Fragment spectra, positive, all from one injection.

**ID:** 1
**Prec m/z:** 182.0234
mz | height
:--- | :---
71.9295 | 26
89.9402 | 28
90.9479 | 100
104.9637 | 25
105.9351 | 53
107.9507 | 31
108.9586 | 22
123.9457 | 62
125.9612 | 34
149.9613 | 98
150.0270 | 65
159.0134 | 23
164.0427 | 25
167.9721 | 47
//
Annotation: Likely iron adduct ion: FeC4H14O4+. It comes off at 7.6 min.

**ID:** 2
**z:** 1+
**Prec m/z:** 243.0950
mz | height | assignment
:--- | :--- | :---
180.0632 | 100 | C7H9F3NO+ (loss of CH5NO2)
197.0898 | 29 | C7H12F3N2O+ (loss of CH2O2)
243.0952 | 11 | precursor
//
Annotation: Tentatively N(6)-trifluoroacetyl-lysine, NC(CCCCNC(=O)C(F)(F)F)C(=O)O (C8H13F3N2O3, [M+H]+). It comes off at 7.6 min.
Candidates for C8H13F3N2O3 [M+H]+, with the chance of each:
- N(6)-trifluoroacetyl-lysine, NC(CCCCNC(=O)C(F)(F)F)C(=O)O 64%
- not listed 36%

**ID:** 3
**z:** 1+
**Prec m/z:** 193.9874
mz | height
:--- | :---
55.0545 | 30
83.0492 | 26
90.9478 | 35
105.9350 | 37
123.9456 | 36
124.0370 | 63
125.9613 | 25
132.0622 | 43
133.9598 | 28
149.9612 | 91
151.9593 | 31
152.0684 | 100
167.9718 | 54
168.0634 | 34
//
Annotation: Unknown. It comes off at 7.6 min.

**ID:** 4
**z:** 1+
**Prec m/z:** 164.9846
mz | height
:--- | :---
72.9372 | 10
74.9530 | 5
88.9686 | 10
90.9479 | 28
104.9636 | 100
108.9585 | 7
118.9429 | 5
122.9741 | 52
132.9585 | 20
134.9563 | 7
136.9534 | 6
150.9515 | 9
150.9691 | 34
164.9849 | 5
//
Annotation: Reads as inorganic or metal-containing ion. It comes off at 7.6 min.

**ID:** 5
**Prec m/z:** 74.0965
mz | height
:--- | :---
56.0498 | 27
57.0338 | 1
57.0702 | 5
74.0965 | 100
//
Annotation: Best ion formula, uncertain: C4H12N+. It comes off at 7.6 min.

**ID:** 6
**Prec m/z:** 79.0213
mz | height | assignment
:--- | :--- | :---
61.0109 | 21 | C2H5S+ (loss of H2O)
62.0187 | 5 | 
63.9979 | 63 | 
79.0213 | 100 | precursor
//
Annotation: Best structure, with high confidence: Dimethyl sulfoxide, C[S+](C)[O-] (C2H6OS, [M+H]+). It comes off at 7.7 min.
Candidates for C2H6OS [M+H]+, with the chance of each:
- Dimethyl sulfoxide, C[S+](C)[O-] 90%
- not listed 10%

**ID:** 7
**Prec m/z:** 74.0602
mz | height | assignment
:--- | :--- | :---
56.0498 | 90 | C3H6N+ (loss of H2O)
57.0338 | 4 | C3H5O+ (loss of NH3)
57.0702 | 15 | 
74.0602 | 100 | precursor
//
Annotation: C3H8NO+; most likely C3H7NO as [M+H]+. No structure assigned. This scan alone may not settle the call. It comes off at 7.7 min.
Candidates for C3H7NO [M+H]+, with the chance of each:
- Aminoacetone, CC(=O)CN 46%
- not listed 54%

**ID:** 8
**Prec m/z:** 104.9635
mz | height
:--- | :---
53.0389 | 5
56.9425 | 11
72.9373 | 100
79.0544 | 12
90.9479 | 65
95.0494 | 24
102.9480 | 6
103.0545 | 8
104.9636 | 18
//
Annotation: Likely iron adduct ion: FeCH5O2+. It comes off at 7.7 min.

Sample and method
Acquired on: Q Exactive HF
Setting: river, Luxembourg monitoring
Method: LC-HRMS Q Exactive HF, positive mode
Material: river surface water
Extract: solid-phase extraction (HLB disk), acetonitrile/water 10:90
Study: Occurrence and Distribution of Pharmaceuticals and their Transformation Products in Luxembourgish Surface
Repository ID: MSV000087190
